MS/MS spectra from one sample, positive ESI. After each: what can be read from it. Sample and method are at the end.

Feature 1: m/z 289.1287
strong (>30%): 139.0388 [C7H7O3+ (C7H10N4 lost)] 230.0809 [C13H12NO3+ (CH5N3 lost)] 289.1288 [C14H17N4O3+ (precursor)]
medium (5-30%): 123.0442 [C7H7O2+ (C7H10N4O lost)] 135.0438 [C8H7O2+ (C6H10N4O lost)] 176.1181 [C10H14N3+ (C4H3NO3 lost)] 212.0702 [C13H10NO2+ (CH7N3O lost)] 231.0842 271.1180 [C14H15N4O2+ (H2O lost)]
weak (<5%): 95.0494 [C6H7O+ (C8H10N4O2 lost)] 111.0443 [C6H7O2+ (C8H10N4O lost)] 127.0405 147.0437 [C9H7O2+ (C5H10N4O lost)] 151.0390 [C8H7O3+ (C6H10N4 lost)] 163.0390 [C9H7O3+ (C5H10N4 lost)] 165.0547 [C9H9O3+ (C5H8N4 lost)] 198.0872 [C8H12N3O3+ (C6H5N lost)] 230.0596
-> C14H17N4O3+; most likely C14H16N4O3 as [M+H]+. No structure assigned. Estimated probability 0.77. Retention 43 s.

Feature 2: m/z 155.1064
strong (>30%): 81.0704 [C6H9+ (C3H6O2 lost)] 95.0495 [C6H7O+ (C3H8O lost)] 95.0859 [C7H11+ (C2H4O2 lost)] 97.0651 [C6H9O+ (C3H6O lost)] 99.0443 [C5H7O2+ (C4H8 lost)] 109.0650 [C7H9O+ (C2H6O lost)] 111.0442 [C6H7O2+ (C3H8 lost)] 155.1064 [C9H15O2+ (precursor)]
medium (5-30%): 79.0547 [C6H7+ (C3H8O2 lost)] 83.0496 [C5H7O+ (C4H8O lost)] 85.0652 [C5H9O+ (C4H6O lost)] 93.0702 [C7H9+ (C2H6O2 lost)] 109.1014 [C8H13+ (CH2O2 lost)] 111.0806 [C7H11O+ (C2H4O lost)] 113.9637 137.0596 137.0959 [C9H13O+ (H2O lost)] 139.0751 [C8H11O2+ (CH4 lost)]
-> C9H15O2+; most likely C9H14O2 as [M+H]+. No structure assigned. Estimated probability 0.84. Retention 86 s.

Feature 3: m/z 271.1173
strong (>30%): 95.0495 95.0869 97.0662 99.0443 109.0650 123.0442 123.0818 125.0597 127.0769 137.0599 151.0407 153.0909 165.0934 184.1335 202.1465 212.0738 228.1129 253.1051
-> Losses from the precursor: HNCO to 228.1129, C6H10O4 to 125.0597, C6H10O5 to 109.0650. Low-mass fragments fit 125.0597 C7H9O2+, 123.0442 C7H7O2+, 109.0650 C7H9O+, 99.0443 C5H7O2+, 95.0495 C6H7O+. Retention 88 s.

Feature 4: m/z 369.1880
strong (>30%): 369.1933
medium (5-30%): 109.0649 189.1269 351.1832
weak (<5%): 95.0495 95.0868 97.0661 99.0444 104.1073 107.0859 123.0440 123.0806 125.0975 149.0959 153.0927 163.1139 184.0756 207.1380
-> Low-mass fragments fit 123.0440 C7H7O2+, 109.0649 C7H9O+, 107.0859 C8H11+, 104.1073 C5H14NO+, 99.0444 C5H7O2+, 95.0495 C6H7O+. Commonly read as 104.1073 (choline), though other structures fit. Retention 125 s.

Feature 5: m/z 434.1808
strong (>30%): 151.0388 [C8H7O3+] 303.0858 [C16H15O6+ (C6H13NO2 lost)]
medium (5-30%): 123.0441 [C7H7O2+] 139.0388 [C7H7O3+] 147.0438 [C9H7O2+] 165.0545 [C9H9O3+] 181.0493 [C9H9O4+] 193.0491 [C10H9O4+] 304.0890
weak (<5%): 85.0288 137.0596 145.0494 152.0423 163.0389 [C9H7O3+] 167.0701 217.0860 285.0755 [C16H13O5+ (C6H15NO3 lost)] 305.0910
-> Ion formula probably C22H28NO8+. Estimated probability 0.66. Retention 127 s.

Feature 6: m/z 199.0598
strong (>30%): 95.0495 [C6H7O+ (C3H4O4 lost)] 140.0466 [C7H8O3+•]
medium (5-30%): 85.0289 [C4H5O2+ (C5H6O3 lost)] 93.0703 [C7H9+ (C2H2O5 lost)] 95.0859 97.0651 [C6H9O+ (C3H2O4 lost)] 99.0443 [C5H7O2+ (C4H4O3 lost)] 111.0806 [C7H11O+ (C2O4 lost)] 123.0441 [C7H7O2+ (C2H4O3 lost)] 123.0804 125.0597 [C7H9O2+ (C2H2O3 lost)] 135.0804 139.0753 141.0495 153.0909 155.0701 [C8H11O3+ (CO2 lost)] 181.0496 [C9H9O4+ (H2O lost)] 181.0858
-> Tentatively Syringic acid, COc1cc(C(=O)O)cc(OC)c1O or a related isomer (C9H10O5, [M+H]+). Class: Benzene and substituted derivatives. Estimated probability 0.52. Retention 131 s.
Possible structures for C9H10O5 [M+H]+ (probability): 0.16 Syringic acid, COc1cc(C(=O)O)cc(OC)c1O; 0.16 3-Hydroxy-4,5-dimethoxybenzoic acid, COc1cc(C(=O)O)cc(O)c1OC; 0.68 not listed

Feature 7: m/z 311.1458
strong (>30%): 151.0388 [C8H7O3+ (C6H17NaO3 lost)] 311.1464 [C14H24NaO6+ (precursor)]
medium (5-30%): 93.0702 [C7H9+] 95.0495 [C6H7O+] 95.0859 [C7H11+] 99.0444 [C5H7O2+] 107.0857 [C8H11+] 109.0650 [C7H9O+] 123.0805 125.0597 [C7H9O2+ (C7H15NaO4 lost)] 125.0961 127.0753 [C7H11O2+ (C7H13NaO4 lost)] 149.0979 163.0751 [C10H11O2+ (C4H13NaO4 lost)] 209.1166 [C12H17O3+ (C2H7NaO3 lost)] 211.0752 249.1466 [C13H22NaO3+ (CH2O3 lost)] 293.1405
-> Ion formula probably C14H24NaO6+. Another ion of the same compound would help confirm this. Estimated probability 0.70. Retention 136 s.

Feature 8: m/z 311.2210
strong (>30%): 99.0443 [C5H7O2+] 123.0804 125.0961 151.0388 [C8H7O3+ (C10H24O lost)] 211.0750 237.0905 251.0709
medium (5-30%): 93.0702 [C7H9+] 107.0857 [C8H11+] 109.0649 [C7H9O+] 125.0597 [C7H9O2+ (C11H22O2 lost)] 127.1117 [C8H15O+ (C10H16O3 lost)] 149.0959 155.1063 [C9H15O2+ (C9H16O2 lost)] 165.1272 [C11H17O+ (C7H14O3 lost)] 189.1271 209.1166 [C12H17O3+ (C6H14O lost)] 277.1210
-> C18H31O4+; most likely C18H30O4 as [M+H]+. No structure assigned. Estimated probability 0.71. Retention 148 s.

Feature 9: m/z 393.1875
strong (>30%): 393.1876 [C19H30NaO7+ (precursor)]
weak (<5%): 85.0654 [C5H9O+] 93.0703 [C7H9+] 95.0495 [C6H7O+] 99.0444 [C5H7O2+] 107.0858 [C8H11+] 109.0650 [C7H9O+] 123.0805 125.0961 127.0754 [C7H11O2+] 127.1118 [C8H15O+] 141.0909 [C8H13O2+] 149.0232 [C8H5O3+] 149.0979 150.0267 155.1085 177.0907 [C11H13O2+] 193.0860 [C11H13O3+]
-> Ion formula probably C19H30NaO7+. Another ion of the same compound would help confirm this. Estimated probability 0.54. Retention 159 s.

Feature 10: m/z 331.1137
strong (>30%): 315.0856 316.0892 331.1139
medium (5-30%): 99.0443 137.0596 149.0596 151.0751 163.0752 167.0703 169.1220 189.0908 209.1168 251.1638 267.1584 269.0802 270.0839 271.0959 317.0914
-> Low-mass fragments fit 99.0443 C5H7O2+. Retention 162 s.

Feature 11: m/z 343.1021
strong (>30%): 181.0493 [C9H9O4+ (C6H10O5 lost)]
medium (5-30%): 81.0340 [C5H5O+] 137.0596 [C8H9O2+] 140.0467 155.0701 [C8H11O3+ (C7H8O6 lost)] 163.0752 [C10H11O2+ (C5H8O7 lost)] 182.0527 325.0912 [C15H17O8+ (H2O lost)]
weak (<5%): 85.0289 95.0495 97.0288 99.0443 109.0287 123.0442 127.0754 133.0647 171.0651 199.0600 [C9H11O5+ (C6H8O4 lost)]
-> Tentatively COc1cc(C(=O)OCC2OC(O)C(O)C(O)C2O)cc(OC)c1O or a related isomer (C15H20O10, [M+H-H2O]+). Class: Tannins. Estimated probability 0.52. Retention 178 s.
Possible structures for C15H20O10 [M+H-H2O]+ (probability): 0.34 COc1cc(C(=O)OCC2OC(O)C(O)C(O)C2O)cc(OC)c1O; 0.05 Benzoic acid + 1O, 2MeO, O-Hex, COc1cc(C(=O)OC2OC(CO)C(O)C(O)C2O)cc(OC)c1O; 0.61 not listed

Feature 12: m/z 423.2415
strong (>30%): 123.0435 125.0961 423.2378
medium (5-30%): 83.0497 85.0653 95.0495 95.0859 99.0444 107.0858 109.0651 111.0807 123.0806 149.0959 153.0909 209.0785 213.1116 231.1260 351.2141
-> Low-mass fragments fit 111.0807 C7H11O+, 109.0651 C7H9O+, 107.0858 C8H11+, 99.0444 C5H7O2+, 95.0859 C7H11+, 95.0495 C6H7O+, 85.0653 C5H9O+, 83.0497 C5H7O+. Retention 211 s.

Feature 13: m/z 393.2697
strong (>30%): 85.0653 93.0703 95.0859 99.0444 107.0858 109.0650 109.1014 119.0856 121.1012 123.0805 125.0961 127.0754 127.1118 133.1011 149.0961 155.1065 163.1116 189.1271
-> Low-mass fragments fit 127.1118 C8H15O+, 127.0754 C7H11O2+, 119.0856 C9H11+, 109.1014 C8H13+, 109.0650 C7H9O+, 107.0858 C8H11+, 99.0444 C5H7O2+, 95.0859 C7H11+, 93.0703 C7H9+, 85.0653 C5H9O+. Ranked ion formulas (unconfirmed): C17H37N4O6+ (score 0.32, explains 100%). Retention 224 s.

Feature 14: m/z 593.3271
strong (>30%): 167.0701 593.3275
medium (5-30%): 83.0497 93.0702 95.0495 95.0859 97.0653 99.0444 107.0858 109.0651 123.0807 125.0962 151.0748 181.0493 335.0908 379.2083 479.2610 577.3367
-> Low-mass fragments fit 109.0651 C7H9O+, 107.0858 C8H11+, 99.0444 C5H7O2+, 97.0653 C6H9O+, 95.0859 C7H11+, 95.0495 C6H7O+, 93.0702 C7H9+, 83.0497 C5H7O+. Ranked ion formulas (unconfirmed): C36H49O5S+ (score 0.13, explains 100%); C30H50NaO10+ (score 0.11, explains 95%). Retention 224 s.

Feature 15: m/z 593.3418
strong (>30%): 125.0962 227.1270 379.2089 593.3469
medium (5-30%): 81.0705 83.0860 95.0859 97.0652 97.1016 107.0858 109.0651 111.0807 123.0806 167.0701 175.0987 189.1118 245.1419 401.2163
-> Low-mass fragments fit 111.0807 C7H11O+, 109.0651 C7H9O+, 107.0858 C8H11+, 97.1016 C7H13+, 97.0652 C6H9O+, 95.0859 C7H11+, 83.0860 C6H11+, 81.0705 C6H9+. Ranked ion formulas (unconfirmed): C31H49N2O9+ (score 0.20, explains 96%). Retention 249 s.

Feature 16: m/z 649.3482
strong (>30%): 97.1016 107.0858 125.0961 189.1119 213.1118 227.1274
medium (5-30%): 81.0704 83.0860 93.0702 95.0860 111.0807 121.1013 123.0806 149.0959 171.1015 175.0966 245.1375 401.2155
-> Low-mass fragments fit 111.0807 C7H11O+, 107.0858 C8H11+, 97.1016 C7H13+, 95.0860 C7H11+, 93.0702 C7H9+, 83.0860 C6H11+, 81.0704 C6H9+. Ranked ion formulas (unconfirmed): C35H54O9P+ (score 0.16, explains 100%). Retention 259 s.

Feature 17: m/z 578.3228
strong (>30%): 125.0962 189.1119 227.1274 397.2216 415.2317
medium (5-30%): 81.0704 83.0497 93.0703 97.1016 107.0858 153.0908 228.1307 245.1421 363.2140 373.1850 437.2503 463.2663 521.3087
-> Low-mass fragments fit 107.0858 C8H11+, 97.1016 C7H13+, 93.0703 C7H9+, 83.0497 C5H7O+, 81.0704 C6H9+. Retention 269 s.

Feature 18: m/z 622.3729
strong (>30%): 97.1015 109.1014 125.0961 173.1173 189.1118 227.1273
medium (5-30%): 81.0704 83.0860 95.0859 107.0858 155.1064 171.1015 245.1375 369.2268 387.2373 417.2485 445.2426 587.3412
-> Low-mass fragments fit 173.1173 C9H17O3+, 109.1014 C8H13+, 107.0858 C8H11+, 97.1015 C7H13+, 95.0859 C7H11+, 83.0860 C6H11+, 81.0704 C6H9+. Retention 276 s.

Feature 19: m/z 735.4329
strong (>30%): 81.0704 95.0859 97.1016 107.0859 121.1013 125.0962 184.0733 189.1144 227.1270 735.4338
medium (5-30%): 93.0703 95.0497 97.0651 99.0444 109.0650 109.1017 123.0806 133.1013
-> Low-mass fragments fit 109.1017 C8H13+, 109.0650 C7H9O+, 107.0859 C8H11+, 99.0444 C5H7O2+, 97.1016 C7H13+, 97.0651 C6H9O+, 95.0859 C7H11+, 95.0497 C6H7O+, 93.0703 C7H9+, 81.0704 C6H9+. Retention 282 s.

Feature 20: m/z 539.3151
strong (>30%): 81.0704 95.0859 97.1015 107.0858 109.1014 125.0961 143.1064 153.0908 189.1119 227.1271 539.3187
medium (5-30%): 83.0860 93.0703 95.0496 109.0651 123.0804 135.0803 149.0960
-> Ranked ion formulas (unconfirmed): C36H43O4+ (score 0.61, explains 100%). Assuming C36H43O4+: assigned ions: 227.1271 C12H19O4+, 189.1119 C9H17O4+, 143.1064 C8H15O2+, 109.1014 C8H13+, 109.0651 C7H9O+, 107.0858 C8H11+, 97.1015 C7H13+, 95.0859 C7H11+, 95.0496 C6H7O+, 93.0703 C7H9+, 83.0860 C6H11+, 81.0704 C6H9+. Retention 291 s.

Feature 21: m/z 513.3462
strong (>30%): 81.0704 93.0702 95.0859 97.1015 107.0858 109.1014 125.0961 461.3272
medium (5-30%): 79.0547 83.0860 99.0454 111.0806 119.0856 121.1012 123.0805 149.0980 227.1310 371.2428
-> Low-mass fragments fit 119.0856 C9H11+, 111.0806 C7H11O+, 109.1014 C8H13+, 107.0858 C8H11+, 97.1015 C7H13+, 95.0859 C7H11+, 93.0702 C7H9+, 83.0860 C6H11+, 81.0704 C6H9+, 79.0547 C6H7+. Retention 300 s.

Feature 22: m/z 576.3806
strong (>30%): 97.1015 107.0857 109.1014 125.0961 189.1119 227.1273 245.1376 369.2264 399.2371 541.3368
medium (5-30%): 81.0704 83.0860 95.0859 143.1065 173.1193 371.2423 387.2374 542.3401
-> Low-mass fragments fit 109.1014 C8H13+, 107.0857 C8H11+, 97.1015 C7H13+, 95.0859 C7H11+, 83.0860 C6H11+, 81.0704 C6H9+. Retention 301 s.

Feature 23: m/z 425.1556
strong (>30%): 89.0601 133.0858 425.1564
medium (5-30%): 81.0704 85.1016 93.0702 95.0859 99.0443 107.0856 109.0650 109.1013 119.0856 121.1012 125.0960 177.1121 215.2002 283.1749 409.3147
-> Low-mass fragments fit 119.0856 C9H11+, 109.1013 C8H13+, 109.0650 C7H9O+, 107.0856 C8H11+, 99.0443 C5H7O2+, 95.0859 C7H11+, 93.0702 C7H9+, 89.0601 C4H9O2+, 85.1016 C6H13+, 81.0704 C6H9+. Commonly read as 89.0601 (polyethylene glycol unit), though other structures fit. Ranked ion formulas (unconfirmed): C17H30O10P+ (score 0.20, explains 94%). Retention 303 s.

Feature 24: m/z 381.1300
strong (>30%): 381.1302 [C20H22NaO6+ (precursor)]
medium (5-30%): 85.1016 [C6H13+] 89.0601 [C4H9O2+] 133.0858 239.1484 365.2892
weak (<5%): 81.0704 [C6H9+] 93.0702 [C7H9+] 95.0858 [C7H11+] 99.0443 [C5H7O2+] 107.0857 [C8H11+] 109.0649 [C7H9O+] 109.1013 [C8H13+] 121.1010 125.0960 151.0965 [C6H15O4+] 177.1119 [C8H17O4+] 215.2000
-> [M+Na]+ of C20H22O6, probably Triethylene glycol dibenzoate, O=C(OCCOCCOCCOC(=O)c1ccccc1)c1ccccc1. Class: Benzene and substituted derivatives. Another ion of the same compound would help confirm this. Estimated probability 0.84. Retention 304 s.

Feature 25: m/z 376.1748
strong (>30%): 149.0596 [C9H9O2+ from *CCOC(=O)c1ccccc1] 337.1040
medium (5-30%): 105.0337 [C7H5O+ benzoyl] 150.0629
weak (<5%): 81.0704 83.0496 93.0702 95.0495 95.0859 107.0858 109.0650 109.1014 111.0807 121.1011 123.0806 125.0960 133.1010 267.1564
-> [M+NH4]+ of C20H22O6, probably Triethylene glycol dibenzoate, O=C(OCCOCCOCCOC(=O)c1ccccc1)c1ccccc1. Class: Benzene and substituted derivatives. Estimated probability 0.89. Retention 305 s.
Possible structures for C20H22O6 [M+NH4]+ (probability): 0.89 Triethylene glycol dibenzoate, O=C(OCCOCCOCCOC(=O)c1ccccc1)c1ccccc1; 0.11 not listed

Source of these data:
Source given for the study: drinking fountain
Instrument: Q Exactive
Preparation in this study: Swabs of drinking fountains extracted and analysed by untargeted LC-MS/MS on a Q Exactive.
Setting: public drinking fountain
Material: drinking fountain swab
Project: Wide MS Course Human Habitat Group 5
